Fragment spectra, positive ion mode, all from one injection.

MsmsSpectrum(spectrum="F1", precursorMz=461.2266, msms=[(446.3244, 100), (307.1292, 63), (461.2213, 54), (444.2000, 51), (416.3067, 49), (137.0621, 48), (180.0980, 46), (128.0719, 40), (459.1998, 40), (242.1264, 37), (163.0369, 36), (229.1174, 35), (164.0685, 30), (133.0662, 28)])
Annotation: Mass differences fit NH3 to 444.2000. Low-mass fragments fit 128.0719 C6H10NO2+. Retention 4.0 min.

MsmsSpectrum(spectrum="F2", precursorMz=692.4047, msms=[(133.0867, 100, "C6H13O3+"), (177.1124, 58, "C8H17O4+"), (675.3792, 58, "C30H59O16+"), (155.0701, 45, "C8H11O3+"), (676.3831, 24), (173.0803, 21, "C8H13O4+"), (692.4017, 20, "C30H62NO16+ precursor"), (199.0961, 19, "C10H15O4+"), (111.0452, 17, "C6H7O2+"), (305.1605, 17, "C14H25O7+"), (243.1222, 15, "C12H19O5+"), (287.1477, 13, "C14H23O6+"), (195.1211, 12), (331.1723, 11)])
Annotation: Best ion formula, uncertain: C30H62NO16+. Retention 4.0 min.

MsmsSpectrum(spectrum="F3", precursorMz=408.2109, msms=[(136.0751, 100, "C8H10NO+"), (120.0812, 89, "C8H10N+"), (283.1274, 83, "C13H19N2O5+"), (365.1989, 72), (194.1074, 66), (116.0693, 61), (126.0893, 52), (251.1311, 51, "C17H17NO+•"), (180.1007, 48, "C10H14NO2+"), (168.1028, 47, "C9H14NO2+"), (262.1083, 47, "C14H16NO4+"), (161.1034, 47), (393.1877, 45, "C19H27N3O6+•"), (321.1798, 44, "C17H25N2O4+")])
Annotation: Best ion formula, uncertain: C20H30N3O6+. This scan alone may not settle the call. Retention 4.0 min.
Candidates for C20H29N3O6 [M+H]+, with the chance of each: Glu-Ile-Phe, CCC(C)C(NC(=O)C(N)CCC(=O)O)C(=O)NC(Cc1ccccc1)C(=O)O 9% | Glu-Leu-Phe, CC(C)CC(NC(=O)C(N)CCC(=O)O)C(=O)NC(Cc1ccccc1)C(=O)O 3% | none of these 88%

MsmsSpectrum(spectrum="F4", precursorMz=355.1854, msms=[(196.0967, 100, "C10H14NO3+"), (180.0657, 26, "C9H10NO3+"), (198.0757, 26, "C9H12NO4+"), (152.0699, 17, "C8H10NO2+"), (197.1000, 14), (138.0555, 10, "C7H8NO2+"), (212.0923, 10, "C10H14NO4+"), (194.0813, 10, "C10H12NO3+"), (126.0916, 8, "C7H12NO+"), (166.0492, 7, "C8H8NO3+"), (136.0759, 7, "C8H10NO+"), (148.0379, 5), (180.0998, 5), (353.1495, 4)])
Annotation: C17H27N2O6+; most likely C17H26N2O6 as [M+H]+. No structure assigned. This scan alone may not settle the call. Retention 4.0 min.

MsmsSpectrum(spectrum="F5", precursorMz=652.4094, msms=[(133.0860, 100, "C6H13O3+"), (177.1121, 60, "C8H17O4+"), (635.3829, 34, "C28H59O15+"), (221.1365, 23), (175.0973, 13, "C8H15O4+"), (131.0715, 11, "C6H11O3+"), (636.3842, 10), (652.4083, 10, "C28H62NO15+ precursor"), (265.1632, 10, "C12H25O6+"), (178.1159, 8), (134.0891, 8), (180.1015, 7, "C10H14NO2+"), (331.1574, 7), (622.0228, 7)])
Annotation: [M+NH4]+ of C28H58O15; best candidate, uncertain: HO-PEG14-OH, OCCOCCOCCOCCOCCOCCOCCOCCOCCOCCOCCOCCOCCOCCO. Likely class: Organooxygen compounds. Retention 4.0 min.
Candidates for C28H58O15 [M+NH4]+, with the chance of each: HO-PEG14-OH, OCCOCCOCCOCCOCCOCCOCCOCCOCCOCCOCCOCCOCCOCCO 50% | none of these 50%

MsmsSpectrum(spectrum="F6", precursorMz=355.1848, msms=[(196.0964, 100, "C10H14NO3+"), (198.0756, 23, "C9H12NO4+"), (180.0649, 16, "C9H10NO3+"), (138.0549, 11, "C7H8NO2+"), (197.1003, 8), (136.0758, 8, "C8H10NO+"), (152.0699, 7, "C8H10NO2+"), (166.0504, 6, "C8H8NO3+"), (148.0387, 5, "C8H6NO2+"), (212.0923, 5, "C10H14NO4+"), (126.0916, 5, "C7H12NO+"), (184.0603, 5, "C8H10NO4+"), (120.0806, 4), (194.0797, 3)])
Annotation: C17H27N2O6+; most likely C17H26N2O6 as [M+H]+. No structure assigned. This scan alone may not settle the call. Retention 4.0 min.

MsmsSpectrum(spectrum="F7", precursorMz=309.1796, msms=[(164.0705, 100, "C9H10NO2+"), (166.0860, 70, "C9H12NO2+"), (136.0757, 68, "C8H10NO+"), (138.0906, 63, "C8H12NO+"), (126.0915, 25, "C7H12NO+"), (261.1028, 23), (291.1703, 23, "C16H23N2O3+"), (124.0769, 19, "C7H10NO+"), (262.1048, 13), (153.0711, 13, "C12H9+"), (136.1131, 11, "C9H14N+"), (307.1075, 10), (309.1801, 10, "C16H25N2O4+ precursor"), (137.0784, 10)])
Annotation: Best ion formula, uncertain: C16H25N2O4+. This scan alone may not settle the call. Retention 4.0 min.

MsmsSpectrum(spectrum="F8", precursorMz=164.0707, msms=[(136.0759, 100, "C8H10NO+"), (130.0626, 15), (164.0738, 14), (136.1150, 13), (93.0582, 12, "C6H7N+•"), (145.0501, 11), (95.0646, 11), (137.0797, 11), (91.0546, 11, "C7H7+"), (132.0500, 11), (108.0442, 11, "C6H6NO+"), (111.9871, 10), (92.0196, 10), (121.0466, 9)])
Annotation: C9H10NO2+; most likely C9H9NO2 as [M+H]+. No structure assigned. Retention 4.1 min.
Candidates for C9H9NO2 [M+H]+, with the chance of each: 1-methyl-6,7-dihydroindole-2,3-dione, CN1C(=O)C(=O)C2=C1CCC=C2 10% | 1-methyl-4,5-dihydroindole-2,3-dione, CN1C(=O)C(=O)C2=C1C=CCC2 9% | none of these 81%

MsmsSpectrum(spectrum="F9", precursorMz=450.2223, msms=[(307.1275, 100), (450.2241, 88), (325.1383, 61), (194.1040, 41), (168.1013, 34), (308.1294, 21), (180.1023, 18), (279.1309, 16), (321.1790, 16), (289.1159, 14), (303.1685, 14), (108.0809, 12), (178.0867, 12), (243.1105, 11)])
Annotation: Candidate ion formulas, none certain: C22H32N3O7+ (score 0.56, explains 97%). Top candidate: [M+H]+ of C22H31N3O7. Assuming C22H32N3O7+: assigned ions: 325.1383 C15H21N2O6+, 307.1275 C15H19N2O5+, 180.1023 C10H14NO2+, 178.0867 C10H12NO2+, 168.1013 C9H14NO2+, 108.0809 C7H10N+. Mass differences fit C5H7NO3 to 321.1790. Retention 4.1 min.

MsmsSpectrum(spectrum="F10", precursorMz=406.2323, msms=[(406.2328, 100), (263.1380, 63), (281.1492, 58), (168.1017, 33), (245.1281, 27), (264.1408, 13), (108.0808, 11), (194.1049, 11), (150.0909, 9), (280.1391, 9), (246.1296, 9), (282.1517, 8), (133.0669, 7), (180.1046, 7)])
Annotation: Low-mass fragments fit 108.0808 C7H10N+. Retention 4.2 min.

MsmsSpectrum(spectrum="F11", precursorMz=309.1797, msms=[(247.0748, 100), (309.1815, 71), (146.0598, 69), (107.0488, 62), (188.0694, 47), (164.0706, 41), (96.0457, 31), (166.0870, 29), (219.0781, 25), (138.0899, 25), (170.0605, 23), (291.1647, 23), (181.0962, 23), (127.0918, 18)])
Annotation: Best ion formula, uncertain: C16H25N2O4+. Retention 4.2 min.

MsmsSpectrum(spectrum="F12", precursorMz=321.1797, msms=[(196.0972, 100, "C10H14NO3+"), (180.1025, 29, "C10H14NO2+"), (321.1770, 21), (136.0763, 19, "C8H10NO+"), (164.0715, 18, "C9H10NO2+"), (108.0812, 17, "C7H10N+"), (276.1557, 17), (150.0911, 16, "C9H12NO+"), (162.0552, 16, "C9H8NO2+"), (222.1443, 15), (216.1046, 13), (178.0843, 11), (179.0917, 10), (132.0816, 10, "C9H10N+")])
Annotation: C17H25N2O4+; most likely C17H24N2O4 as [M+H]+. No structure assigned. This scan alone may not settle the call. Retention 4.2 min.

MsmsSpectrum(spectrum="F13", precursorMz=337.1751, msms=[(166.0861, 100, "C9H12NO2+"), (194.0807, 59, "C10H12NO3+"), (148.0753, 56, "C9H10NO+"), (152.0703, 54, "C8H10NO2+"), (164.0708, 47, "C9H10NO2+"), (231.1474, 36), (138.0921, 33, "C8H12NO+"), (136.0763, 32, "C8H10NO+"), (289.1537, 28, "C16H21N2O3+"), (273.1566, 22), (122.0604, 22, "C7H8NO+"), (124.0767, 22, "C7H10NO+"), (134.0599, 22, "C8H8NO+"), (149.0780, 18)])
Annotation: C17H25N2O5+; most likely C17H24N2O5 as [M+H]+. No structure assigned. Retention 4.3 min.

MsmsSpectrum(spectrum="F14", precursorMz=309.1805, msms=[(166.0863, 100, "C9H12NO2+"), (138.0917, 61, "C8H12NO+"), (291.1686, 39, "C16H23N2O3+"), (126.0906, 37, "C7H12NO+"), (167.0876, 19), (150.0906, 18, "C9H12NO+"), (247.1492, 11), (180.1006, 10, "C10H14NO2+"), (275.1390, 9, "C15H19N2O3+"), (132.0815, 9, "C9H10N+"), (247.0742, 9), (193.1310, 8), (249.1584, 8, "C14H21N2O2+"), (124.0761, 8, "C7H10NO+")])
Annotation: The ion is C16H25N2O4+. This scan alone may not settle the call. Retention 4.4 min.

MsmsSpectrum(spectrum="F15", precursorMz=339.1898, msms=[(164.0707, 100, "C9H10NO2+"), (152.0703, 64, "C8H10NO2+"), (289.1535, 59, "C16H21N2O3+"), (136.0760, 43, "C8H10NO+"), (150.0546, 40, "C8H8NO2+"), (156.1018, 30, "C8H14NO2+"), (122.0598, 29, "C7H8NO+"), (138.0909, 29, "C8H12NO+"), (124.0759, 24, "C7H10NO+"), (182.0813, 19, "C9H12NO3+"), (180.1001, 16), (140.1069, 15, "C8H14NO+"), (181.1056, 13), (272.1274, 12, "C16H18NO3+")])
Annotation: Best ion formula, uncertain: C17H27N2O5+. Another ion of the same compound would help confirm this. Retention 4.4 min.

MsmsSpectrum(spectrum="F16", precursorMz=339.1908, msms=[(164.0710, 100, "C9H10NO2+"), (136.0764, 34, "C8H10NO+"), (182.0806, 16, "C9H12NO3+"), (165.0736, 8), (137.0786, 3), (289.1534, 2), (122.0606, 2), (124.0767, 2), (150.0556, 2), (152.0713, 2), (138.0903, 2), (156.1027, 1), (183.0843, 1), (126.0922, 1)])
Annotation: Best ion formula, uncertain: C17H27N2O5+. Another ion of the same compound would help confirm this. Retention 4.4 min.

MsmsSpectrum(spectrum="F17", precursorMz=388.1861, msms=[(191.0700, 100, "C11H11O3+"), (388.1855, 93, "C20H26N3O5+ precursor"), (133.0655, 71, "C9H9O+"), (180.0991, 24), (112.0873, 21, "C5H10N3+"), (192.0715, 20), (371.1603, 20, "C20H23N2O5+"), (353.1483, 18, "C20H21N2O4+"), (331.1274, 15, "C17H19N2O5+"), (181.1021, 13, "C14H13+"), (370.1761, 13, "C20H24N3O4+"), (105.0712, 13), (230.1368, 12), (204.0661, 12, "C11H10NO3+")])
Annotation: C20H26N3O5+; most likely C20H25N3O5 as [M+H]+. No structure assigned. This scan alone may not settle the call. Retention 4.4 min.

MsmsSpectrum(spectrum="F18", precursorMz=594.3985, msms=[(594.3985, 100, "C33H56NO8+ precursor"), (576.3878, 27, "C33H54NO7+"), (162.1281, 12, "C11H16N+"), (577.3900, 12), (558.3782, 7, "C33H52NO6+"), (140.1081, 7, "C8H14NO+"), (578.3988, 3), (559.3801, 3), (255.2108, 3, "C19H27+"), (180.1018, 3, "C10H14NO2+"), (163.1129, 1, "C11H15O+"), (361.1741, 1), (182.0799, 1, "C9H12NO3+"), (126.1293, 1)])
Annotation: C33H56NO8+; most likely C33H55NO8 as [M+H]+. No structure assigned. Likely class: Steroids and steroid derivatives. Retention 4.4 min.

MsmsSpectrum(spectrum="F19", precursorMz=353.2062, msms=[(170.1176, 100, "C9H16NO2+"), (138.0917, 63, "C8H12NO+"), (196.0971, 42, "C10H14NO3+"), (140.1069, 35, "C8H14NO+"), (110.0611, 18, "C6H8NO+"), (211.0957, 15, "C11H15O4+"), (110.0982, 13), (334.2109, 12), (171.1214, 11), (353.2016, 11), (335.1949, 11, "C18H27N2O4+"), (210.1089, 10), (127.1103, 10), (164.0702, 10, "C9H10NO2+")])
Annotation: Best ion formula, uncertain: C18H29N2O5+. This scan alone may not settle the call. Retention 4.4 min.
Candidates for C18H25NO5 [M+NH4]+, with the chance of each: Senecionine, CC=C1CC(C)C(C)(O)C(=O)OCC2=CCN3CCC(OC1=O)C23 6% | Senecivernine, C=C1C(=O)OC2CCN3CC=C(COC(=O)C(C)(O)C(C)C1C)C23 3% | retroisosenine, CC1CC2(C)CC(=O)OC3CCN4CC=C(COC(=O)C1(C)O2)C34 3% | none of these 88%

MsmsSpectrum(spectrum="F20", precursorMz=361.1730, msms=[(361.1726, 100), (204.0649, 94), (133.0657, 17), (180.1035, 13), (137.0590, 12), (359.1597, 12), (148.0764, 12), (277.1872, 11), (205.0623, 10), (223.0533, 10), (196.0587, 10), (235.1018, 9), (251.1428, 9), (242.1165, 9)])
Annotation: Unknown. Retention 4.4 min.

MsmsSpectrum(spectrum="F21", precursorMz=388.1858, msms=[(191.0703, 100, "C11H11O3+"), (388.1842, 99, "C20H26N3O5+ precursor"), (133.0658, 47, "C9H9O+"), (175.1219, 21, "C11H15N2+"), (353.1444, 21), (311.1238, 18), (368.1945, 17), (230.1367, 14), (180.1017, 14, "C10H14NO2+"), (192.0724, 13), (371.1599, 12, "C20H23N2O5+"), (369.1956, 11), (173.0603, 10, "C11H9O2+"), (112.0865, 10, "C5H10N3+")])
Annotation: C20H26N3O5+; most likely C20H25N3O5 as [M+H]+. No structure assigned. Retention 4.5 min.

MsmsSpectrum(spectrum="F22", precursorMz=180.1024, msms=[(120.0811, 100, "C8H10N+"), (121.0891, 50, "C8H11N+•"), (136.0745, 42), (106.0674, 34), (180.1035, 23, "C10H14NO2+ precursor"), (162.0884, 18), (134.0970, 14, "C9H12N+"), (122.0910, 14), (110.0988, 13), (164.0652, 13), (99.9358, 11), (144.0881, 10), (176.0035, 10), (119.0753, 9)])
Annotation: C10H14NO2+; most likely C10H13NO2 as [M+H]+. No structure assigned. Retention 4.5 min.

MsmsSpectrum(spectrum="F23", precursorMz=339.1905, msms=[(164.0705, 100, "C9H10NO2+"), (136.0762, 39, "C8H10NO+"), (182.0807, 21, "C9H12NO3+"), (165.0746, 8), (166.0858, 4, "C9H12NO2+"), (180.1023, 3), (196.0944, 3), (337.2174, 3), (122.0589, 3), (222.1471, 3), (137.0801, 2), (194.0807, 2), (289.1532, 2), (148.0758, 2)])
Annotation: Best ion formula, uncertain: C17H27N2O5+. Another ion of the same compound would help confirm this. Retention 4.5 min.

MsmsSpectrum(spectrum="F24", precursorMz=388.1861, msms=[(388.1859, 100, "C20H26N3O5+ precursor"), (191.0702, 80, "C11H11O3+"), (133.0650, 70, "C9H9O+"), (175.1208, 62), (368.1916, 51), (261.1354, 40, "C15H19NO3+•"), (180.1020, 32, "C10H14NO2+"), (107.0593, 30, "C6H7N2+"), (193.1332, 29, "C11H17N2O+"), (353.1483, 28, "C20H21N2O4+"), (386.2086, 26), (233.0871, 22), (112.0891, 21), (120.0811, 19, "C8H10N+")])
Annotation: Best ion formula, uncertain: C20H26N3O5+. This scan alone may not settle the call. Retention 4.5 min.

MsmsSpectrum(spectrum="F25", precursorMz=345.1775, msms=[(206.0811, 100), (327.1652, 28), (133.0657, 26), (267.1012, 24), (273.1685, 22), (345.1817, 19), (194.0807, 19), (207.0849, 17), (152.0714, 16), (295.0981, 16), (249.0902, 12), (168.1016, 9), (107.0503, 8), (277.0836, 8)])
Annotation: Candidate ion formulas, none certain: C19H25N2O4+ (score 0.17, explains 59%). Low-mass fragments fit 152.0714 C8H10NO2+, 107.0503 C7H7O+. Retention 4.5 min.

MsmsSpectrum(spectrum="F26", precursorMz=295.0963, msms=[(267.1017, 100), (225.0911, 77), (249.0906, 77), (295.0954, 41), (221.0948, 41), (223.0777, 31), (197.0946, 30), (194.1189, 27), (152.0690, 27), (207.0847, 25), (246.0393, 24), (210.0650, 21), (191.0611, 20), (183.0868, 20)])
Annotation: C18H15O4+; most likely C18H14O4 as [M+H]+. No structure assigned. Retention 4.6 min.

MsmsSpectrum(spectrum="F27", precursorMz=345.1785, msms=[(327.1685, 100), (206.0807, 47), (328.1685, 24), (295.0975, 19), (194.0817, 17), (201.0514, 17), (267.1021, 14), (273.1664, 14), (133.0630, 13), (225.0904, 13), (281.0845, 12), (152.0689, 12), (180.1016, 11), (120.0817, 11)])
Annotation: Mass differences fit H2O to 327.1685. Low-mass fragments fit 120.0817 C8H10N+. Retention 4.6 min.

MsmsSpectrum(spectrum="F28", precursorMz=420.2484, msms=[(180.1017, 100, "C10H14NO2+"), (420.2479, 37, "C22H34N3O5+ precursor"), (295.1642, 27, "C15H23N2O4+"), (194.1065, 26, "C10H14N2O2+•"), (249.1579, 18), (168.1017, 15, "C9H14NO2+"), (277.1523, 14), (181.1059, 7), (108.0819, 7, "C7H10N+"), (126.0912, 7, "C7H12NO+"), (150.0909, 6, "C9H12NO+"), (296.1683, 6), (220.1308, 5), (395.1480, 5)])
Annotation: Best ion formula, uncertain: C22H34N3O5+. Retention 4.6 min.

MsmsSpectrum(spectrum="F29", precursorMz=611.3424, msms=[(611.3419, 100, "C33H47N4O7+ precursor"), (345.1801, 67, "C19H25N2O4+"), (470.2638, 60, "C26H36N3O5+"), (486.2578, 50, "C26H36N3O6+"), (344.1703, 24, "C16H26NO7+"), (343.1646, 20, "C19H23N2O4+"), (471.2676, 20), (487.2617, 18), (180.1010, 18, "C10H14NO2+"), (346.1833, 17), (305.1851, 16, "C17H25N2O3+"), (609.3240, 15), (166.0866, 9, "C9H12NO2+"), (182.0802, 7, "C9H12NO3+")])
Annotation: C33H47N4O7+; most likely C33H46N4O7 as [M+H]+. No structure assigned. Likely class: Tetrapyrroles and derivatives. This scan alone may not settle the call. Retention 4.6 min.

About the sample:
Organism or sample type: Homo sapiens
Acquired on: maXis
Study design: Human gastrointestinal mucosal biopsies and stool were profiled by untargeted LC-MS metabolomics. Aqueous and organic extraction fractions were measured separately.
Run details: material: gastrointestinal mucosal biopsy or stool; method: aqueous extract, maXis
Dataset: Human dataset
MassIVE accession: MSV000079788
